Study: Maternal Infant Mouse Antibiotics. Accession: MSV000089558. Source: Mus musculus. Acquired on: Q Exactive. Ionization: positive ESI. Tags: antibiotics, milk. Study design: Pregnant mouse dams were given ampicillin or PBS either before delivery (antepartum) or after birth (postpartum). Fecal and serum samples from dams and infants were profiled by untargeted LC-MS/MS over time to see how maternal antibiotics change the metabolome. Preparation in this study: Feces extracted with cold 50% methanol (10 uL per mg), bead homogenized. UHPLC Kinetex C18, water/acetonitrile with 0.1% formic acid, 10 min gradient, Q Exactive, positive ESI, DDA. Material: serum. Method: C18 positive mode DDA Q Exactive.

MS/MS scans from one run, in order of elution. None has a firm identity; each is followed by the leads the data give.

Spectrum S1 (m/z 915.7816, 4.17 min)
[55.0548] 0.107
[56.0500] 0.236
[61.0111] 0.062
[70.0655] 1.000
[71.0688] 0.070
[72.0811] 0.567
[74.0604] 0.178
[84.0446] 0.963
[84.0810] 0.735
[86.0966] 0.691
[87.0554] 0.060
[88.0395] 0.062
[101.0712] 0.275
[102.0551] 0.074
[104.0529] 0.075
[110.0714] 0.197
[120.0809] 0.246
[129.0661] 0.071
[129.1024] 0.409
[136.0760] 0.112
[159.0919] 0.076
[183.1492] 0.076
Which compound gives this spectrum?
Fragments with one fitting formula: 159.0919 C10H11N2+, 136.0760 C8H10NO+, 129.1024 C6H13N2O+, 129.0661 C5H9N2O2+, 120.0809 C8H10N+, 110.0714 C5H8N3+, 102.0551 C4H8NO2+, 101.0712 C4H9N2O+, 88.0395 C3H6NO2+, 87.0554 C3H7N2O+, 86.0966 C5H12N+, 84.0810 C5H10N+, 84.0446 C4H6NO+, 74.0604 C3H8NO+, 72.0811 C4H10N+, 70.0655 C4H8N+, 56.0500 C3H6N+.

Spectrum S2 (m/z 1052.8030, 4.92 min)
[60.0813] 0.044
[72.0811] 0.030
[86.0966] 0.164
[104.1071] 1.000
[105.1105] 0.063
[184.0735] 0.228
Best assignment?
Fragments with one fitting formula: 104.1071 C5H14NO+, 86.0966 C5H12N+.

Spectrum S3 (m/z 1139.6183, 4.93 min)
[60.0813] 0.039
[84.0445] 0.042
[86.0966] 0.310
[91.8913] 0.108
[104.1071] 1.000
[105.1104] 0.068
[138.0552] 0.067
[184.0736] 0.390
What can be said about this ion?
Fragments with one fitting formula: 138.0552 C7H8NO2+, 104.1071 C5H14NO+, 86.0966 C5H12N+.

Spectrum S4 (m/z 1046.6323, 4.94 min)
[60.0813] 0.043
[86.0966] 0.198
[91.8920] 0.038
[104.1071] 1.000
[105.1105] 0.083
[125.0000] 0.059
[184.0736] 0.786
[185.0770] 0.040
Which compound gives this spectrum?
Fragments with one fitting formula: 104.1071 C5H14NO+, 86.0966 C5H12N+.

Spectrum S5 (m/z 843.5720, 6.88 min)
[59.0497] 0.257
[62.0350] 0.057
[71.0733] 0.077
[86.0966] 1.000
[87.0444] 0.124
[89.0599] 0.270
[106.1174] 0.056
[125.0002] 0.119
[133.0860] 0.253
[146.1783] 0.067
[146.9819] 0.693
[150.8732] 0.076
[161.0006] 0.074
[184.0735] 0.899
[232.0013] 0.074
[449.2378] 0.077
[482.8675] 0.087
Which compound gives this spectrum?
Fragments with one fitting formula: 133.0860 C6H13O3+, 89.0599 C4H9O2+, 87.0444 C4H7O2+, 86.0966 C5H12N+, 59.0497 C3H7O+.

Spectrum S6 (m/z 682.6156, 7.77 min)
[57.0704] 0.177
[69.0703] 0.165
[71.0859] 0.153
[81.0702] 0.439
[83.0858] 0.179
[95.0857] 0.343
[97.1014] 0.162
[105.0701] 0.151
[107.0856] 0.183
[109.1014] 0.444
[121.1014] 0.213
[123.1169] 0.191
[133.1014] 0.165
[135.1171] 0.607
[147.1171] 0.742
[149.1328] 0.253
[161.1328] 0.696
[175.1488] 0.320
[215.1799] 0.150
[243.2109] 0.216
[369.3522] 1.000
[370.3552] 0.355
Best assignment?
Likely the lipid CE 18:2;O (C45H76O3, [M+NH4]+). Confidence 0.83.
Assigned peaks: m/z 57.0704 C4H9+; m/z 69.0703 C5H9+; m/z 71.0859 C5H11+; m/z 81.0702 C6H9+; m/z 83.0858 C6H11+; m/z 95.0857 C7H11+; m/z 97.1014 C7H13+; m/z 105.0701 C8H9+; m/z 107.0856 C8H11+; m/z 109.1014 C8H13+; m/z 121.1014 C9H13+; m/z 123.1169 C9H15+; m/z 133.1014 C10H13+; m/z 135.1171 C10H15+; m/z 147.1171 C11H15+; m/z 149.1328 C11H17+; m/z 161.1328 C12H17+; m/z 175.1488 C13H19+; m/z 215.1799 C16H23+; m/z 243.2109 C18H27+; m/z 369.3522 C27H45+

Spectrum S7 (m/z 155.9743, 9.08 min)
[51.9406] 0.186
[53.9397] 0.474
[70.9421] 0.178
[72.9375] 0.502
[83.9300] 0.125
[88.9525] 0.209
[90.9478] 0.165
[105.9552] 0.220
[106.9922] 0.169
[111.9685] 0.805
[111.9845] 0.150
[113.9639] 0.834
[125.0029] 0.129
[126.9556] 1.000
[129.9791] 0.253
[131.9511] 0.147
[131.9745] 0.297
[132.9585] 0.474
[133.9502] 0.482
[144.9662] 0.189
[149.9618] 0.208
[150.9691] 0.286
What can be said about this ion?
Reads as inorganic or metal-containing ion. Confidence 0.80.
